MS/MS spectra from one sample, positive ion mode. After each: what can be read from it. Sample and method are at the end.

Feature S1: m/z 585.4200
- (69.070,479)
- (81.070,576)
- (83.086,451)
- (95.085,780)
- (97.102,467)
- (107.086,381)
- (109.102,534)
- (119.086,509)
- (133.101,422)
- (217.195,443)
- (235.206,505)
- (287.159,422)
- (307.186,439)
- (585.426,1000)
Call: Small ions: 133.101 C10H13+, 119.086 C9H11+, 109.102 C8H13+, 107.086 C8H11+, 97.102 C7H13+, 95.085 C7H11+, 83.086 C6H11+, 81.070 C6H9+, 69.070 C5H9+. No confident formula. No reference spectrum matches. RT 5.8 min.

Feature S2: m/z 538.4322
- (57.070,435) (C4H9+)
- (62.982,683)
- (69.070,470) (C5H9+)
- (71.086,623) (C5H11+)
- (73.029,840) (C3H5O2+)
- (81.070,557) (C6H9+)
- (83.085,467) (C6H11+)
- (85.028,577) (C4H5O2+)
- (85.102,349) (C6H13+)
- (89.060,1000)
- (95.086,474) (C7H11+)
- (97.101,382) (C7H13+)
- (133.086,580)
- (259.128,646)
Call: Likely formula C28H56O8 ([M+NH4]+, ion C28H60NO8+). A better scan would help confirm this. Confidence 0.77. RT 5.8 min.
Chance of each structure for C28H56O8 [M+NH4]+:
  CCCCCCCCCCCCCCCC(=O)OCCOCCOCCOCCOCCOCCO, p=0.11
  not listed, p=0.89

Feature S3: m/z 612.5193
- (67.054,571) (C5H7+)
- (69.070,483) (C5H9+)
- (81.070,1000) (C6H9+)
- (83.086,423) (C6H11+)
- (95.085,939) (C7H11+)
- (97.101,486) (C7H13+)
- (109.101,459) (C8H13+)
- (121.101,508) (C9H13+)
- (123.117,314) (C9H15+)
- (139.112,339) (C9H15O+)
- (203.128,253) (C10H19O4+)
- (279.231,553) (C18H31O2+)
- (391.357,301) (C26H47O2+)
- (559.471,357) (C36H63O4+ (loss of 2 H2O + NH3))
Call: Probably FA 36:3;O4, C36H66O6, as [M+NH4]+. Confidence 0.82. RT 5.8 min.

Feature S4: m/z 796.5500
- (71.073,33)
- (81.071,46) (C6H9+)
- (86.096,434) (C5H12N+)
- (95.086,33)
- (125.001,48) (C2H6O4P+)
- (146.982,383)
- (184.073,1000) (C5H15NO4P+)
- (185.078,31)
- (613.479,225)
- (614.482,71)
- (737.484,62)
Call: Likely formula C44H78NO9P ([M+H]+, ion C44H79NO9P+). Confidence 0.84. RT 5.8 min.

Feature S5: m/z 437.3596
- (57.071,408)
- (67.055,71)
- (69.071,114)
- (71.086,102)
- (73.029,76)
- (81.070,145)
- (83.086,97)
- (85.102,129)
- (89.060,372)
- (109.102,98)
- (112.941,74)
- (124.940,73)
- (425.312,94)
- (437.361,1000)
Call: Small ions: 109.102 C8H13+, 89.060 C4H9O2+, 85.102 C6H13+, 83.086 C6H11+, 81.070 C6H9+, 73.029 C3H5O2+, 71.086 C5H11+, 69.071 C5H9+, 67.055 C5H7+, 57.071 C4H9+. Commonly read as 89.060 (polyethylene glycol unit), though other structures fit. Candidate ion formulas, none certain: C27H49O4+ 0.40. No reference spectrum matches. RT 5.8 min.

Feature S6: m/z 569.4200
- (57.071,95) (C4H9+)
- (67.055,57) (C5H7+)
- (69.071,108) (C5H9+)
- (71.086,81) (C5H11+)
- (81.070,166) (C6H9+)
- (89.060,96)
- (95.086,117) (C7H11+)
- (97.102,102) (C7H13+)
- (111.118,50) (C8H15+)
- (123.118,48) (C9H15+)
- (171.015,54)
- (279.235,96)
- (551.415,123)
- (569.416,1000) (C36H57O5+ precursor)
Call: Ion formula probably C36H57O5+. Confidence 0.73. RT 5.8 min.

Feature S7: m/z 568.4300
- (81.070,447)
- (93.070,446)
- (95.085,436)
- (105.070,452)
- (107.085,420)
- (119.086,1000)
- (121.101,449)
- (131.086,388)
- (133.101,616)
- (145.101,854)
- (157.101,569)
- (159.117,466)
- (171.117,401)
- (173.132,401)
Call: Small ions: 173.132 C13H17+, 171.117 C13H15+, 159.117 C12H15+, 157.101 C12H13+, 145.101 C11H13+, 133.101 C10H13+, 131.086 C10H11+, 121.101 C9H13+, 119.086 C9H11+, 107.085 C8H11+, 105.070 C8H9+, 95.085 C7H11+, 93.070 C7H9+, 81.070 C6H9+. Candidate ion formulas, none certain: C31H58N3O6+ 0.11. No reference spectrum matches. RT 5.8 min.

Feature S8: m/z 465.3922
- (51.980,7)
- (57.071,19) (C4H9+)
- (71.086,18) (C5H11+)
- (77.929,9)
- (81.070,12) (C6H9+)
- (85.102,10) (C6H13+)
- (89.060,17)
- (91.929,9)
- (97.102,11) (C7H13+)
- (133.087,21)
- (198.899,9)
- (242.288,12)
- (465.392,1000) (C27H54NaO4+ precursor)
Call: Likely formula C27H54O4 ([M+Na]+, ion C27H54NaO4+). This ion alone may not settle the call. Confidence 0.86. RT 5.8 min.

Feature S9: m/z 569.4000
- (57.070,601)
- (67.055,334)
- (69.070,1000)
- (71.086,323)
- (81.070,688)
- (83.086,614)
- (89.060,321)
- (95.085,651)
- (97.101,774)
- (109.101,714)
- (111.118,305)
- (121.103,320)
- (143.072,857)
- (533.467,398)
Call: Small ions: 111.118 C8H15+, 109.101 C8H13+, 97.101 C7H13+, 95.085 C7H11+, 89.060 C4H9O2+, 83.086 C6H11+, 81.070 C6H9+, 71.086 C5H11+, 69.070 C5H9+, 67.055 C5H7+, 57.070 C4H9+. Commonly read as 89.060 (polyethylene glycol unit), though other structures fit. No confident formula. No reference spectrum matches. RT 5.8 min.

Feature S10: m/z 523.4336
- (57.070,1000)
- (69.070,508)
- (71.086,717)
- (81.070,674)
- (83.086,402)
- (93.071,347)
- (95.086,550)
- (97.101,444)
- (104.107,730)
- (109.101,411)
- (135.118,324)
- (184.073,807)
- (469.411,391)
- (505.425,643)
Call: Precursor loses H2O to 505.425. Small ions: 109.101 C8H13+, 104.107 C5H14NO+, 97.101 C7H13+, 95.086 C7H11+, 93.071 C7H9+, 83.086 C6H11+, 81.070 C6H9+, 71.086 C5H11+, 69.070 C5H9+, 57.070 C4H9+. Commonly read as 104.107 (choline), though other structures fit. No confident formula. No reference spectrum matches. RT 5.9 min.

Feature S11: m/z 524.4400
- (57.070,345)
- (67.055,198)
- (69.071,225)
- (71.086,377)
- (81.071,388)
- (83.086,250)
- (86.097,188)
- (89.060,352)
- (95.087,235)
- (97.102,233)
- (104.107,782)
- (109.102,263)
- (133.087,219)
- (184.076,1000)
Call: Small ions: 109.102 C8H13+, 104.107 C5H14NO+, 97.102 C7H13+, 95.087 C7H11+, 89.060 C4H9O2+, 86.097 C5H12N+, 83.086 C6H11+, 81.071 C6H9+, 71.086 C5H11+, 69.071 C5H9+, 67.055 C5H7+, 57.070 C4H9+. Commonly read as 104.107 (choline), 89.060 (polyethylene glycol unit), though other structures fit. No confident formula. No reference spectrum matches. RT 5.8 min.

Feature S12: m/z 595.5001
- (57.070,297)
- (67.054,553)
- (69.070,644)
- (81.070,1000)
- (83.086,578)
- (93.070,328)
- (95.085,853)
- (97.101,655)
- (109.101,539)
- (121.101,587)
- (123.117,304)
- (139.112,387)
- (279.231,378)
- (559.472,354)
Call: Small ions: 123.117 C9H15+, 121.101 C9H13+, 109.101 C8H13+, 97.101 C7H13+, 95.085 C7H11+, 93.070 C7H9+, 83.086 C6H11+, 81.070 C6H9+, 69.070 C5H9+, 67.054 C5H7+, 57.070 C4H9+. Candidate ion formulas, none certain: C35H67N2O5+ 0.29. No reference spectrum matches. RT 5.8 min.

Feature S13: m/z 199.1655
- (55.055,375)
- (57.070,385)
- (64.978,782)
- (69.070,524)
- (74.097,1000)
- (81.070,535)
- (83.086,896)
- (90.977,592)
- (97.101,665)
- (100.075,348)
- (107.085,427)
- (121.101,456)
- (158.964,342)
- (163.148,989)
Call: No confident formula. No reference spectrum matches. RT 5.9 min.

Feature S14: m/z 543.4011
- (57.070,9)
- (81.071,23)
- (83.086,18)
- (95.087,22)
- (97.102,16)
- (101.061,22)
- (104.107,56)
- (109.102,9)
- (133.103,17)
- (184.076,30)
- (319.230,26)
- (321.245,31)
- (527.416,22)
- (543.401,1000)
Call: Small ions: 109.102 C8H13+, 104.107 C5H14NO+, 101.061 C5H9O2+, 97.102 C7H13+, 95.087 C7H11+, 83.086 C6H11+, 81.071 C6H9+, 57.070 C4H9+. Commonly read as 104.107 (choline), though other structures fit. No confident formula. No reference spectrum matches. RT 5.8 min.

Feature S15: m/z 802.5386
- (67.055,81) (C5H7+)
- (69.071,34)
- (79.055,38)
- (81.071,90) (C6H9+)
- (86.096,697) (C5H12N+)
- (93.071,40)
- (95.086,87) (C7H11+)
- (146.982,1000) (C2H5NaO4P+)
- (184.073,811)
- (413.270,32)
- (619.470,255)
- (620.474,155) (C35H68NNaO4P+)
- (621.487,34)
- (743.474,66)
Call: Ion formula C44H78NNaO8P+; adduct and structure open. Class: Glycerophospholipids. Confidence 0.97. RT 5.9 min.

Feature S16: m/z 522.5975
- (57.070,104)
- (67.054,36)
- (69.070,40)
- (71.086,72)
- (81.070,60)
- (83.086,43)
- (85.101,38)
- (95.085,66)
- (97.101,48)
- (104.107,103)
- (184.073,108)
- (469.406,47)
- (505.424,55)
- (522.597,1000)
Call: Small ions: 104.107 C5H14NO+, 97.101 C7H13+, 95.085 C7H11+, 85.101 C6H13+, 83.086 C6H11+, 81.070 C6H9+, 71.086 C5H11+, 69.070 C5H9+, 67.054 C5H7+, 57.070 C4H9+. Commonly read as 104.107 (choline), though other structures fit. No confident formula. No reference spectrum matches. RT 5.8 min.

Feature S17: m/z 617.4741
- (335.225,12)
- (337.234,90) (C18H34NaO4+)
- (338.237,22)
- (339.193,9)
- (339.250,277) (C18H36NaO4+)
- (340.253,63)
- (617.474,1000) (C36H66NaO6+ precursor)
Call: Ion formula probably C36H66NaO6+. Confidence 0.68. RT 5.8 min.

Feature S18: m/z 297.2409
- (67.054,515) (C5H7+)
- (69.070,510) (C5H9+)
- (81.070,927) (C6H9+)
- (83.086,509) (C6H11+)
- (95.085,924) (C7H11+)
- (97.101,601) (C7H13+)
- (107.085,278) (C8H11+)
- (109.101,543) (C8H13+)
- (123.117,314) (C9H15+)
- (125.096,297) (C8H13O+)
- (135.117,323) (C10H15+)
- (256.263,1000)
- (261.221,275) (C18H29O+ (loss of 2 H2O))
- (279.231,745) (C18H31O2+ (loss of H2O))
Call: Ion formula C18H33O3+; adduct and structure open. Confidence 1.00. RT 5.8 min.

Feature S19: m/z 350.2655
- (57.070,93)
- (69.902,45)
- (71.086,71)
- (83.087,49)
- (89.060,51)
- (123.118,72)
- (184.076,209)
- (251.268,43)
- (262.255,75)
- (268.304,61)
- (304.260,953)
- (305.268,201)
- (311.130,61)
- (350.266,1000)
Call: Precursor loses CH2O2 to 304.260. Small ions: 123.118 C9H15+, 89.060 C4H9O2+, 83.087 C6H11+, 71.086 C5H11+, 57.070 C4H9+. No confident formula. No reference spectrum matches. RT 5.8 min.

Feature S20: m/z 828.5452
- (67.055,86) (C5H7+)
- (81.071,85) (C6H9+)
- (86.096,598) (C5H12N+)
- (95.086,72) (C7H11+)
- (119.087,30)
- (125.001,31)
- (146.982,1000) (C2H5NaO4P+)
- (184.073,842)
- (645.484,201)
- (646.489,97)
Call: Likely formula C46H80NO8P ([M+Na]+, ion C46H80NNaO8P+). Class: Glycerophospholipids. Confidence 0.83. RT 5.9 min.

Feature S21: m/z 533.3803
- (57.071,336) (C4H9+)
- (67.055,379) (C5H7+)
- (69.071,1000) (C5H9+)
- (81.071,511) (C6H9+)
- (95.086,706) (C7H11+)
- (97.102,420) (C7H13+)
- (104.108,399)
- (121.102,291) (C9H13+)
- (195.102,339) (C11H15O3+)
- (218.824,249)
- (255.159,386)
- (321.245,460) (C20H33O3+)
- (339.254,365) (C20H35O4+)
- (524.220,243)
Call: Likely formula C30H54O6 ([M+Na]+, ion C30H54NaO6+). This ion alone may not settle the call. Confidence 0.85. RT 5.9 min.

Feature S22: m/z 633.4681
- (81.070,47) (C6H9+)
- (197.080,45) (C10H13O4+)
- (299.259,36) (C18H35O3+)
- (319.230,45)
- (335.223,50) (C20H31O4+)
- (337.239,41) (C20H33O4+)
- (339.255,41) (C20H35O4+)
- (353.230,332)
- (354.238,41)
- (355.248,46)
- (591.416,40)
- (615.472,104)
- (616.469,50)
- (633.470,1000) (C36H66NaO7+ precursor)
Call: Ion formula probably C36H66NaO7+. A better scan would help confirm this. Confidence 0.68. RT 5.8 min.

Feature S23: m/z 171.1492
- (55.055,72) (C4H7+)
- (69.071,51) (C5H9+)
- (72.045,533) (C3H6NO+ (loss of C6H13N))
- (83.086,113) (C6H11+ (loss of C3H8N2O))
- (86.061,32) (C4H8NO+ (loss of C5H11N))
- (86.096,61) (C5H12N+ (loss of C4H7NO))
- (89.071,750) (C3H9N2O+ (loss of C6H10))
- (90.075,34)
- (130.063,40)
- (155.066,36)
- (171.149,1000) (C9H19N2O+ precursor)
Call: Likely formula C9H18N2O ([M+H]+, ion C9H19N2O+). Confidence 0.88. RT 5.8 min.
Chance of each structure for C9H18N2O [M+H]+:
  3-Cyclohexyl-1,1-dimethylurea, CN(C)C(=O)NC1CCCCC1, p=0.27
  not listed, p=0.73

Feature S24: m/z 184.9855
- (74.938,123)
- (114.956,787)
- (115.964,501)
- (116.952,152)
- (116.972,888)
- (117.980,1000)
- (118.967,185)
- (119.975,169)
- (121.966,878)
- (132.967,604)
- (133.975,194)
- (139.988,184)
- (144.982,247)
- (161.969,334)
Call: Likely inorganic or metal-containing ion. Confidence 0.80. RT 5.8 min.

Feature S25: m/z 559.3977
- (57.071,155) (C4H9+)
- (67.055,223) (C5H7+)
- (69.070,200) (C5H9+)
- (81.070,282) (C6H9+)
- (83.086,233) (C6H11+)
- (93.071,129) (C7H9+)
- (95.085,911) (C7H11+)
- (97.101,254) (C7H13+)
- (109.102,172) (C8H13+)
- (119.087,171)
- (121.101,235) (C9H13+)
- (135.118,133)
- (281.176,176) (C16H25O4+)
- (559.395,1000) (C32H56NaO6+ precursor)
Call: Ion formula probably C32H56NaO6+. Confidence 0.74. RT 5.8 min.

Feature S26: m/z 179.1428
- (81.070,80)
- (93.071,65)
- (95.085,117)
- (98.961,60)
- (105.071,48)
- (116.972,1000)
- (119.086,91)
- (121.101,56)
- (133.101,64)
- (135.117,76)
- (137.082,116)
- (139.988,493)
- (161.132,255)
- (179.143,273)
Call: Ion formula probably C12H19O+. The call may need more than this one scan. Some main peaks are unassigned, so the spectrum may be mixed. RT 5.8 min.

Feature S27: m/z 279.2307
- (57.070,188) (C4H9+)
- (67.054,639) (C5H7+)
- (69.070,265) (C5H9+)
- (81.070,928) (C6H9+)
- (83.086,241) (C6H11+)
- (93.070,130) (C7H9+)
- (95.085,887) (C7H11+)
- (97.101,187) (C7H13+)
- (107.087,124) (C8H11+)
- (109.101,406) (C8H13+)
- (123.117,202) (C9H15+)
- (137.133,162) (C10H17+)
- (149.023,1000)
- (279.231,242) (C18H31O2+ precursor)
Call: Ion formula C18H31O2+; adduct and structure open. Class: Fatty Acyls. Confidence 1.00. RT 5.8 min.

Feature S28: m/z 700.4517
- (57.071,83) (C4H9+)
- (67.054,91) (C5H7+)
- (71.074,82)
- (71.086,64) (C5H11+)
- (86.096,916) (C5H12N+)
- (95.086,87) (C7H11+)
- (109.101,215) (C8H13+)
- (146.982,1000) (C2H5NaO4P+)
- (184.073,733)
- (517.386,923)
- (518.391,389)
- (641.376,366) (C32H59NaO9P+ (loss of C3H9N))
- (642.381,193)
- (700.453,114) (C35H68NNaO9P+ precursor)
Call: Tentatively the lipid PC 27:1;O (C35H68NO9P, [M+Na]+). Confidence 0.61. RT 5.9 min.

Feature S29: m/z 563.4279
- (81.070,35) (C6H9+)
- (95.086,25)
- (109.102,21)
- (121.102,22)
- (247.170,30) (C16H23O2+)
- (283.187,303) (C14H28NaO4+)
- (284.191,56)
- (339.250,646)
- (340.253,143)
- (341.260,25)
- (545.428,22)
- (563.428,1000) (C32H60NaO6+ precursor)
Call: Ion formula probably C32H60NaO6+. Confidence 0.67. RT 5.8 min.

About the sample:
Sample origin: Homo sapiens
Mass spectrometer: Q Exactive
Preparation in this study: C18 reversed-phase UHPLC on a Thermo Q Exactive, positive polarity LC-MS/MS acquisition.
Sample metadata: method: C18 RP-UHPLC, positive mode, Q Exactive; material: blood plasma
Data set: ONR HumanStudy
Accession: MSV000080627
